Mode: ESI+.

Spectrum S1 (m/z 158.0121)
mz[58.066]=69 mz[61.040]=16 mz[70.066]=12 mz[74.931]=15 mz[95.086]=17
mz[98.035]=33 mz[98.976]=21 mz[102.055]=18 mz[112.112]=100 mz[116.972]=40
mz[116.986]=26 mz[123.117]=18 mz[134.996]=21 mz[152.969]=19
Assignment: Likely inorganic or metal-containing ion. A better scan would help confirm this. (p = 0.78). Eluted at 4.6 min.

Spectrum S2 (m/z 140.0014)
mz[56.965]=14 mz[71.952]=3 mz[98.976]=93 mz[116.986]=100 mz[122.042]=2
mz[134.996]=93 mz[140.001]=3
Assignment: Likely inorganic or metal-containing ion. (p = 0.80). Eluted at 4.7 min.

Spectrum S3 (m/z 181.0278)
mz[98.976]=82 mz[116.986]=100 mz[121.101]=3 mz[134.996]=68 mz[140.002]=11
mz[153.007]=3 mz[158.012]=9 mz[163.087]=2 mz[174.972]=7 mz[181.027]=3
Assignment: Likely calcium adduct ion: CaC6H9N2O2+. (p = 0.89). Eluted at 4.7 min.

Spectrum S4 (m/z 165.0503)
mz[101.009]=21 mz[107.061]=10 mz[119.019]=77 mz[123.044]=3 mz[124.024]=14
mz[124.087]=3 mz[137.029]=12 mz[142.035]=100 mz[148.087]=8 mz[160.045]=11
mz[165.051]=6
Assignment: Likely magnesium adduct ion: MgC6H9N2O2+. (p = 0.94). Eluted at 4.8 min.

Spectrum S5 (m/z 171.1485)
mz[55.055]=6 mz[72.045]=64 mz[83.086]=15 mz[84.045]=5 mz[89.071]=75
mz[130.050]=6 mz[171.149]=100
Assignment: Ion C9H19N2O+, likely [M+H]+ of C9H18N2O; structure open. (p = 0.90). Eluted at 4.8 min.
Structure candidates for C9H18N2O [M+H]+, most likely first: 3-Cyclohexyl-1,1-dimethylurea, CN(C)C(=O)NC1CCCCC1 0.28; none of these 0.72
Peaks: 55.055 C4H7+ (C5H12N2O lost); 72.045 C3H6NO+ (C6H13N lost); 83.086 C6H11+ (C3H8N2O lost); 84.045 C4H6NO+ (C5H13N lost); 89.071 C3H9N2O+ (C6H10 lost); 171.149 precursor

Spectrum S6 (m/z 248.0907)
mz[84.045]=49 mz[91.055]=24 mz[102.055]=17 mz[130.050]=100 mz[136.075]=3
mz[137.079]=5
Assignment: Tentatively N-Phenylacetylglutamic acid, O=C(O)CCC(NC(=O)Cc1ccccc1)C(=O)O or a related isomer (C13H15NO5, [M+H-H2O]+). Class: Carboxylic acids and derivatives. (p = 0.62). Eluted at 4.8 min.
Structure candidates for C13H15NO5 [M+H-H2O]+, most likely first: N-Phenylacetylglutamic acid, O=C(O)CCC(NC(=O)Cc1ccccc1)C(=O)O 0.44; none of these 0.56
Peaks: 84.045 C4H6NO+ (C9H8O3 lost); 91.055 C7H7+ (C6H7NO4 lost); 102.055 C4H8NO2+ (C9H6O2 lost); 130.050 C5H8NO3+ (C8H6O lost)

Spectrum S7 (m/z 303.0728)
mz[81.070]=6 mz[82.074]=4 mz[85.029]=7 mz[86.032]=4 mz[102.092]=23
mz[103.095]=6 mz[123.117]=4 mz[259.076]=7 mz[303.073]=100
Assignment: Tentatively Phenylacetylglutamine, NC(=O)CCC(NC(=O)Cc1ccccc1)C(=O)O (C13H16N2O4, [M+K]+). This ion alone may not settle the call. (p = 0.55). Eluted at 4.8 min.
Peaks: 81.070 C6H9+; 85.029 C4H5O2+; 102.092 C5H12NO+; 123.117 C9H15+ (C4HKN2O4 lost); 303.073 precursor

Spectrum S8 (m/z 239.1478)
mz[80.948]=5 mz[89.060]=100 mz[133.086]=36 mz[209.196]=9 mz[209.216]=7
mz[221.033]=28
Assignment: Tentatively pentaethylene glycol, OCCOCCOCCOCCOCCO (C10H22O6, [M+H]+). (p = 0.66). Eluted at 4.9 min.
Structure candidates for C10H22O6 [M+H]+, most likely first: pentaethylene glycol, OCCOCCOCCOCCOCCO 0.66; none of these 0.34
Peaks: 89.060 C4H9O2+ (C6H14O4 lost); 133.086 C6H13O3+ (C4H10O3 lost)

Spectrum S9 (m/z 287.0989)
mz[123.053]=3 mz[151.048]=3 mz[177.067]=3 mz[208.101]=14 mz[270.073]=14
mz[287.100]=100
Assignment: The ion is C13H16N2NaO4+. Class: Carboxylic acids and derivatives. (p = 1.00). Eluted at 4.9 min.
Peaks: 123.053 C4H8N2NaO+ (C9H8O3 lost); 151.048 C5H8N2NaO2+ (C8H8O2 lost); 270.073 C13H13NNaO4+ (NH3 lost); 287.100 precursor

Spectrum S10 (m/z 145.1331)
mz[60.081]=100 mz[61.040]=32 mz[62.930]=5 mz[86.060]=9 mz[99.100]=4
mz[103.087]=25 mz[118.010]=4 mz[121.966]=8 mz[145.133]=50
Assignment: Tentatively 1,3-Dipropan-2-ylurea, CC(C)NC(=O)NC(C)C or a related isomer (C7H16N2O, [M+H]+). Class: Organic carbonic acids and derivatives. (p = 0.63). Eluted at 5.0 min.
Structure candidates for C7H16N2O [M+H]+, most likely first: 1,3-Dipropan-2-ylurea, CC(C)NC(=O)NC(C)C 0.40; none of these 0.60
Peaks: 60.081 C3H10N+ (C4H7NO lost); 86.060 C4H8NO+ (C3H9N lost); 103.087 C4H11N2O+ (C3H6 lost); 145.133 precursor

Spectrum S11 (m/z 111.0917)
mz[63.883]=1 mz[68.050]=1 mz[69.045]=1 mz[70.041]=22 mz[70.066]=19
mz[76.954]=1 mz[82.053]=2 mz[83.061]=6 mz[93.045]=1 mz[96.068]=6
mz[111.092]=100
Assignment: Best ion formula, uncertain: C6H11N2+. (p = 0.80). Eluted at 5.0 min.
Peaks: 68.050 C4H6N+ (C2H5N lost); 69.045 C3H5N2+ (C3H6 lost); 70.066 C4H8N+ (C2H3N lost); 83.061 C4H7N2+ (C2H4 lost); 111.092 precursor

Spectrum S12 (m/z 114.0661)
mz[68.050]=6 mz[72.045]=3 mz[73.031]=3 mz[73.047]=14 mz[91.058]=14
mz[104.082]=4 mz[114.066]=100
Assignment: Small ions: 72.045 C3H6NO+, 68.050 C4H6N+. No confident formula. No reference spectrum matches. Eluted at 5.0 min.

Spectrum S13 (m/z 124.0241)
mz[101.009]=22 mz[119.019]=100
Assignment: Likely magnesium adduct ion: MgC4H6NO2+. A better scan would help confirm this. (p = 0.89). Eluted at 5.1 min.

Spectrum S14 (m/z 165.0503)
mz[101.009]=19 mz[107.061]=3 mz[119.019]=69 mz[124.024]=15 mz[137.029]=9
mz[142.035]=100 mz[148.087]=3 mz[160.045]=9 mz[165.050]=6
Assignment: Likely magnesium adduct ion: MgC6H9N2O2+. (p = 0.94). Eluted at 5.1 min.

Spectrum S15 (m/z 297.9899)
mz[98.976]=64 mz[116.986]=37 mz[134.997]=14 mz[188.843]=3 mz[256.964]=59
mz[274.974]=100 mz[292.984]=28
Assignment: Likely inorganic or metal-containing ion. (p = 0.80). Eluted at 5.2 min.

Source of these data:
Source: Homo sapiens
Mass spectrometer: Q-Exactive HF
This injection: time: after training; treatment: after mindfulness training
Project: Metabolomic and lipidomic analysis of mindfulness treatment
